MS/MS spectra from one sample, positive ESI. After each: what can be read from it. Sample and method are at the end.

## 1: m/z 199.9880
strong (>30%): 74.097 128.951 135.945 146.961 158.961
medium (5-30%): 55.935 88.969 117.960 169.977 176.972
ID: Likely iron adduct ion: FeC5H8N2O3+. Elutes at 7.1 min.

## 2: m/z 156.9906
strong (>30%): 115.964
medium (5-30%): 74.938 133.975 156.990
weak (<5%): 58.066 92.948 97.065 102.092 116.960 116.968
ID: Likely inorganic or metal-containing ion. Elutes at 7.0 min.

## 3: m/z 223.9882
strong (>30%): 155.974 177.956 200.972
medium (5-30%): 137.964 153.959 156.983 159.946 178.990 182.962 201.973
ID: Likely inorganic or metal-containing ion. Elutes at 7.1 min.

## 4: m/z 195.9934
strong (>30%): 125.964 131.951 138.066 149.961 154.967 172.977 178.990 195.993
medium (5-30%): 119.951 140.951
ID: Likely inorganic or metal-containing ion. Elutes at 7.1 min.

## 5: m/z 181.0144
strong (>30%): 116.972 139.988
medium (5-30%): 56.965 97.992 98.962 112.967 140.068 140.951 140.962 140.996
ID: Likely inorganic or metal-containing ion. Elutes at 7.1 min.

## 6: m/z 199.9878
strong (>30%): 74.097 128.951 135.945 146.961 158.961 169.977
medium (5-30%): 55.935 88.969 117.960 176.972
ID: Likely iron adduct ion: FeC5H8N2O3+. Elutes at 7.2 min.

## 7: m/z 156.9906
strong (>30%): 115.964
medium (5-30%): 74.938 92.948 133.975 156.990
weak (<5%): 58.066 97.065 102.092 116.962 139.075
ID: Likely inorganic or metal-containing ion. Elutes at 7.1 min.

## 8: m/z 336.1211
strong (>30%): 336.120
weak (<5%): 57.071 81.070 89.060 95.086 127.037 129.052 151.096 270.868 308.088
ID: Tentatively Coumarin 314, CCOC(=O)c1cc2cc3c4c(c2oc1=O)CCCN4CCC3 (C18H19NO4, [M+Na]+). Another ion of the same compound would help confirm this. Elutes at 7.2 min.
Fragment ions: 57.071: C4H9+ | 81.070: C6H9+ | 95.086: C7H11+ | 127.037: C4H8NaO3+ | 129.052: C4H10NaO3+ | 336.120: precursor

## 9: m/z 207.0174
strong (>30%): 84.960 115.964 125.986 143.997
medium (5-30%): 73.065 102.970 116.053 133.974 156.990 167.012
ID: Likely inorganic or metal-containing ion. Elutes at 7.1 min.

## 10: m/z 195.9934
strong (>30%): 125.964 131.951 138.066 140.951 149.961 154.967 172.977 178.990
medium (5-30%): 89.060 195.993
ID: Likely inorganic or metal-containing ion. Elutes at 7.2 min.

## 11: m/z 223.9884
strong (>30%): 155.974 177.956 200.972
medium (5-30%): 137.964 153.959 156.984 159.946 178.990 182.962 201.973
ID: Likely inorganic or metal-containing ion. Elutes at 7.2 min.

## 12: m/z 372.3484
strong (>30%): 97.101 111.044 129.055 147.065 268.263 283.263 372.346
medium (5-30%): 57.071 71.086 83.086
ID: Best ion formula, uncertain: C22H46NO3+. A better scan would help confirm this. Elutes at 7.1 min.
Fragment ions: 57.071: C4H9+ | 71.086: C5H11+ | 83.086: C6H11+ | 97.101: C7H13+ | 111.044: C6H7O2+ | 129.055: C6H9O3+ | 268.263: C17H34NO+ | 283.263: C18H35O2+ loss of C4H11NO | 372.346: precursor

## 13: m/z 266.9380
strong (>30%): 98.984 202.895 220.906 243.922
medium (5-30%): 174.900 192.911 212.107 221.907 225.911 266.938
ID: No confident match or formula. Elutes at 7.1 min.

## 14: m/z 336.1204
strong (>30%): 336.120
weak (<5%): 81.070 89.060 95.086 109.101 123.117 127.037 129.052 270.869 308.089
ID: Tentatively Coumarin 314, CCOC(=O)c1cc2cc3c4c(c2oc1=O)CCCN4CCC3 (C18H19NO4, [M+Na]+). A better scan would help confirm this. Elutes at 7.1 min.
Structure candidates for C18H19NO4 [M+Na]+, most likely first: Coumarin 314, CCOC(=O)c1cc2cc3c4c(c2oc1=O)CCCN4CCC3: 0.66 | CCOC(=O)C1=Cc2cc3c4c(c2OC1)C(=O)CCN4CCC3: 0.05 | none of these: 0.29
Fragment ions: 81.070: C6H9+ | 95.086: C7H11+ | 109.101: C8H13+ | 123.117: C9H15+ | 127.037: C4H8NaO3+ | 129.052: C4H10NaO3+ | 308.089: C16H15NNaO4+ loss of C2H4 | 336.120: precursor

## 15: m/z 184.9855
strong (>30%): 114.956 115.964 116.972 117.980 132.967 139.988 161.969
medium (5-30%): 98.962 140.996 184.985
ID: Likely inorganic or metal-containing ion. Elutes at 7.1 min.

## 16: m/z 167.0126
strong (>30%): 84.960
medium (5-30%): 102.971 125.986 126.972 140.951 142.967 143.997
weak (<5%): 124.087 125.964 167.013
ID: Likely inorganic or metal-containing ion. Elutes at 7.1 min.

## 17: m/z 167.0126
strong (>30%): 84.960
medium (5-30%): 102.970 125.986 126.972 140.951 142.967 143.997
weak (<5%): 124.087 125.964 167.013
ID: Likely inorganic or metal-containing ion. Elutes at 7.0 min.

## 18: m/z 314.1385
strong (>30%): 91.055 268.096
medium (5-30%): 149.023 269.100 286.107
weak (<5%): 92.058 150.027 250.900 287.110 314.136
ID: Likely Coumarin 314, CCOC(=O)c1cc2cc3c4c(c2oc1=O)CCCN4CCC3 (C18H19NO4, [M+H]+). Class: Coumarins and derivatives. Elutes at 7.1 min.
Structure candidates for C18H19NO4 [M+H]+, most likely first: Coumarin 314, CCOC(=O)c1cc2cc3c4c(c2oc1=O)CCCN4CCC3: 0.88 | none of these: 0.12
Fragment ions: 91.055: C7H7+ benzyl/tropylium | 149.023: C8H5O3+ | 268.096: C16H14NO3+ loss of C2H6O | 286.107: C16H16NO4+ loss of C2H4 | 314.136: precursor

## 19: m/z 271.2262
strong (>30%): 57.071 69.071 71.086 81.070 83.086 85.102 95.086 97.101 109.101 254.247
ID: Ion formula C16H31O3+; adduct and structure open. Elutes at 7.0 min.
Fragment ions: 57.071: C4H9+ | 69.071: C5H9+ | 71.086: C5H11+ | 81.070: C6H9+ | 83.086: C6H11+ | 85.102: C6H13+ | 95.086: C7H11+ | 97.101: C7H13+ | 109.101: C8H13+

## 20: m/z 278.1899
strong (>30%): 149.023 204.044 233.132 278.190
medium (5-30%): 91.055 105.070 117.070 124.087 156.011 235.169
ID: Ion formula C20H24N+; adduct and structure open. Elutes at 7.1 min.

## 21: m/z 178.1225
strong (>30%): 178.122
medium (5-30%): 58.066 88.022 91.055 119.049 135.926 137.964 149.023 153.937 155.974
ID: Ion formula C11H16NO+; adduct and structure open. Elutes at 7.1 min.

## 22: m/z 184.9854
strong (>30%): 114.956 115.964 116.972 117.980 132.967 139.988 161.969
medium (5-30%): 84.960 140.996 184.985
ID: Likely inorganic or metal-containing ion. Elutes at 7.0 min.

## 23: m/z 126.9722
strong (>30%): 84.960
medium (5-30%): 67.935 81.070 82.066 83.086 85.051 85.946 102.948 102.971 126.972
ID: Likely inorganic or metal-containing ion. Elutes at 7.1 min.

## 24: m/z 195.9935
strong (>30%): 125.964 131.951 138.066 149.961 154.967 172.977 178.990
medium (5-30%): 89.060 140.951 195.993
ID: Likely inorganic or metal-containing ion. Elutes at 7.0 min.

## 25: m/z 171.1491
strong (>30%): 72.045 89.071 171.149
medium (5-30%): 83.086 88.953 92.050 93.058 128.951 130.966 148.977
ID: Tentatively 3-Cyclohexyl-1,1-dimethylurea, CN(C)C(=O)NC1CCCCC1 (C9H18N2O, [M+H]+). Elutes at 7.2 min.
Structure candidates for C9H18N2O [M+H]+, most likely first: 3-Cyclohexyl-1,1-dimethylurea, CN(C)C(=O)NC1CCCCC1: 0.52 | none of these: 0.48
Fragment ions: 72.045: C3H6NO+ loss of C6H13N | 83.086: C6H11+ loss of C3H8N2O | 89.071: C3H9N2O+ loss of C6H10 | 92.050: C6H6N+ loss of C3H13NO | 171.149: precursor

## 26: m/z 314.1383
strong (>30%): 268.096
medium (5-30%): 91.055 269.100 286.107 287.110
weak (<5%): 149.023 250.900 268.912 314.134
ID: Likely Coumarin 314, CCOC(=O)c1cc2cc3c4c(c2oc1=O)CCCN4CCC3 (C18H19NO4, [M+H]+). Class: Coumarins and derivatives. Elutes at 7.0 min.
Structure candidates for C18H19NO4 [M+H]+, most likely first: Coumarin 314, CCOC(=O)c1cc2cc3c4c(c2oc1=O)CCCN4CCC3: 0.88 | none of these: 0.12
Fragment ions: 91.055: C7H7+ benzyl/tropylium | 268.096: C16H14NO3+ loss of C2H6O | 286.107: C16H16NO4+ loss of C2H4

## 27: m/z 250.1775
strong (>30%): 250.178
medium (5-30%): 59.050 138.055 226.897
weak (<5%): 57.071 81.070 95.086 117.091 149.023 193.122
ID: C13H25NNaO2+; most likely C13H25NO2 as [M+Na]+. No structure assigned. Another ion of the same compound would help confirm this. Elutes at 7.0 min.
Fragment ions: 57.071: C4H9+ | 59.050: C3H7O+ | 81.070: C6H9+ | 95.086: C7H11+ | 117.091: C6H13O2+ | 250.178: precursor

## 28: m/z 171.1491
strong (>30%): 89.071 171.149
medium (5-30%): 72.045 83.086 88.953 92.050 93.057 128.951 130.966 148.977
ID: Tentatively 3-Cyclohexyl-1,1-dimethylurea, CN(C)C(=O)NC1CCCCC1 (C9H18N2O, [M+H]+). Elutes at 7.0 min.
Structure candidates for C9H18N2O [M+H]+, most likely first: 3-Cyclohexyl-1,1-dimethylurea, CN(C)C(=O)NC1CCCCC1: 0.52 | none of these: 0.48
Fragment ions: 72.045: C3H6NO+ loss of C6H13N | 83.086: C6H11+ loss of C3H8N2O | 89.071: C3H9N2O+ loss of C6H10 | 92.050: C6H6N+ loss of C3H13NO | 171.149: precursor

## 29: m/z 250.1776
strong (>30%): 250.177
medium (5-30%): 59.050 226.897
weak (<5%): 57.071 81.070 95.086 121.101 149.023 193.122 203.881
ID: C13H25NNaO2+; most likely C13H25NO2 as [M+Na]+. No structure assigned. Another ion of the same compound would help confirm this. Elutes at 7.1 min.
Fragment ions: 57.071: C4H9+ | 59.050: C3H7O+ | 81.070: C6H9+ | 95.086: C7H11+ | 121.101: C9H13+ | 250.177: precursor

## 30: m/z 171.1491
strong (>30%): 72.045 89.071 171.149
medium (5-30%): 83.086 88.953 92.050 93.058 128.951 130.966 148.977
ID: Tentatively 3-Cyclohexyl-1,1-dimethylurea, CN(C)C(=O)NC1CCCCC1 (C9H18N2O, [M+H]+). Elutes at 7.1 min.
Structure candidates for C9H18N2O [M+H]+, most likely first: 3-Cyclohexyl-1,1-dimethylurea, CN(C)C(=O)NC1CCCCC1: 0.52 | none of these: 0.48
Fragment ions: 72.045: C3H6NO+ loss of C6H13N | 83.086: C6H11+ loss of C3H8N2O | 89.071: C3H9N2O+ loss of C6H10 | 92.050: C6H6N+ loss of C3H13NO | 171.149: precursor

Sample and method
Instrument: Q Exactive
Preparation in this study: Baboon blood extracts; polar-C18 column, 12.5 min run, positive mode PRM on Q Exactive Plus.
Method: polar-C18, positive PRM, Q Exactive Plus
Run type: standard
Project: Massive UTEP BB Pos PRM 04192019
MassIVE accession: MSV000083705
